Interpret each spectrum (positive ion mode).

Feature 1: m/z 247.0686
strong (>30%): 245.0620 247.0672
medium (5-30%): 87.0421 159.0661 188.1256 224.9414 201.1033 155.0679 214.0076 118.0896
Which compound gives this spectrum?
Tentative composition C10H12N2NaO4+. Another ion of the same compound would help confirm this. It comes off at 0.9 min.

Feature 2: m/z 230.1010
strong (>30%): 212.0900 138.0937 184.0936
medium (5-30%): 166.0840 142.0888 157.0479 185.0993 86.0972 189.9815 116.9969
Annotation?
Tentative composition C10H16NO5+. This scan alone may not settle the call. It comes off at 1.3 min.

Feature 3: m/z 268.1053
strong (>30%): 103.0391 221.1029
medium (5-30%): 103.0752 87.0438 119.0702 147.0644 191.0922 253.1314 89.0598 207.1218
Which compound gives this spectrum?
Fragments with one fitting formula: 119.0702 C5H11O3+, 103.0752 C5H11O2+, 103.0391 C4H7O3+, 89.0598 C4H9O2+, 87.0438 C4H7O2+. It comes off at 1.8 min.

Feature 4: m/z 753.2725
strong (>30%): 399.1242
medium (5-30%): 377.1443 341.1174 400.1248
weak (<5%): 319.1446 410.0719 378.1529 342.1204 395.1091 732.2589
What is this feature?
Ranked ion formulas (unconfirmed): C34H45N2O17+ (score 0.11, explains 94%). It comes off at 2.4 min.

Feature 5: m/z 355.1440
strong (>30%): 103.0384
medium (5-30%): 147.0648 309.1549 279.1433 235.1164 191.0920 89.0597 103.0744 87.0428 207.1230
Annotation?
Fragments with one fitting formula: 103.0384 C4H7O3+, 89.0597 C4H9O2+. It comes off at 2.4 min.

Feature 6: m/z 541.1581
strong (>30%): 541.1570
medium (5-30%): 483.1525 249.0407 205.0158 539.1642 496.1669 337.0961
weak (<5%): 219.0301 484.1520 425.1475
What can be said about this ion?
Ranked ion formulas (unconfirmed): C28H26N2NaO8+ (score 0.08, explains 84%). It comes off at 2.8 min.

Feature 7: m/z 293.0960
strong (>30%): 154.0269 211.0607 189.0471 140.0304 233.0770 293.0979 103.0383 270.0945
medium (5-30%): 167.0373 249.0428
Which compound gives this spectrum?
Fragments with one fitting formula: 103.0383 C4H7O3+. It comes off at 2.9 min.

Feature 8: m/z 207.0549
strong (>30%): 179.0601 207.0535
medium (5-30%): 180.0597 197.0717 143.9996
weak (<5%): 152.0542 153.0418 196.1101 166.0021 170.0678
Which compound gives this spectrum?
The ion is C13H7N2O+. This scan alone may not settle the call. Confidence 0.98. It comes off at 3.6 min.
Structure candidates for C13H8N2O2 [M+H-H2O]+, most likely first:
  0.30 phenazine-1-carboxylic acid, O=C(O)c1cccc2nc3ccccc3nc12
  0.70 other
Peak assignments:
  179.0601 C12H7N2+ (CO lost)
  207.0535 precursor

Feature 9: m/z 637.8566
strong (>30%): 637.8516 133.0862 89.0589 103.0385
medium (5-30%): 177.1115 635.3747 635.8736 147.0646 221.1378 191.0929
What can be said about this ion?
Fragments with one fitting formula: 133.0862 C6H13O3+, 103.0385 C4H7O3+, 89.0589 C4H9O2+. Commonly read as 133.0862 (polyethylene glycol unit), 89.0589 (polyethylene glycol unit), though other structures fit. It comes off at 3.7 min.

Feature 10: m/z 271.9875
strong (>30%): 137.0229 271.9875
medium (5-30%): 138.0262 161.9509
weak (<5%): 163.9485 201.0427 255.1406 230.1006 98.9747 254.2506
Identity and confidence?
Tentative composition C11H8Cl2NO3+. Confidence 0.78. It comes off at 3.8 min.
Peak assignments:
  137.0229 C7H5O3+
  161.9509 C5H2Cl2NO+
  271.9875 precursor

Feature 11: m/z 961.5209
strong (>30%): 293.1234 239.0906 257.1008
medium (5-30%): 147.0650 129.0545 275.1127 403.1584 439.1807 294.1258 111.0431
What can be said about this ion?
Fragments with one fitting formula: 129.0545 C6H9O3+. It comes off at 3.9 min.

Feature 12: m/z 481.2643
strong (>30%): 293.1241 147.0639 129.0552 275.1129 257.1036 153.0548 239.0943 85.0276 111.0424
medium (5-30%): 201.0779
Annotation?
Fragments with one fitting formula: 153.0548 C8H9O3+, 85.0276 C4H5O2+. It comes off at 4.1 min.

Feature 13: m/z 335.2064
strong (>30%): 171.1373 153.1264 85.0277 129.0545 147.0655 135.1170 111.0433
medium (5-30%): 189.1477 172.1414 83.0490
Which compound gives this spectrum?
Tentative composition C16H31O7+. Another ion of the same compound would help confirm this. Confidence 0.82. It comes off at 4.1 min.
Peak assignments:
  83.0490 C5H7O+
  85.0277 C4H5O2+
  111.0433 C6H7O2+
  129.0545 C6H9O3+
  135.1170 C10H15+
  147.0655 C6H11O4+
  153.1264 C10H17O+
  171.1373 C10H19O2+
  189.1477 C10H21O3+

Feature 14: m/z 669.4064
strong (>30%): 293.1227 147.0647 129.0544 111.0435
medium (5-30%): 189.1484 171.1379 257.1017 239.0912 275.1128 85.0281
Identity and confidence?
Fragments with one fitting formula: 171.1379 C10H19O2+, 129.0544 C6H9O3+, 85.0281 C4H5O2+. Ranked ion formulas (unconfirmed): C32H61O14+ (score 0.25, explains 96%); C33H57N4O10+ (score 0.11, explains 100%). It comes off at 4.1 min.

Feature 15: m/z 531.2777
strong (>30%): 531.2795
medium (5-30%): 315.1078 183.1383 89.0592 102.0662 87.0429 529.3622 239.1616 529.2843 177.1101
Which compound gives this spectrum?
Fragments with one fitting formula: 89.0592 C4H9O2+. Commonly read as 89.0592 (polyethylene glycol unit), though other structures fit. It comes off at 4.5 min.

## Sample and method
Sample origin: Homo sapiens
MS platform: maXis
Preparation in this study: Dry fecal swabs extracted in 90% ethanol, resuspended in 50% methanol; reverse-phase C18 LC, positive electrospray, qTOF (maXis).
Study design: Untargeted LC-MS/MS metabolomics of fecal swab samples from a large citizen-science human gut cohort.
Material: feces
Extract: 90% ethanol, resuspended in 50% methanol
Clinical group: unhealthy (not otherwise specified)
Project: AmericanGut3K dataset
Tags: Fecal
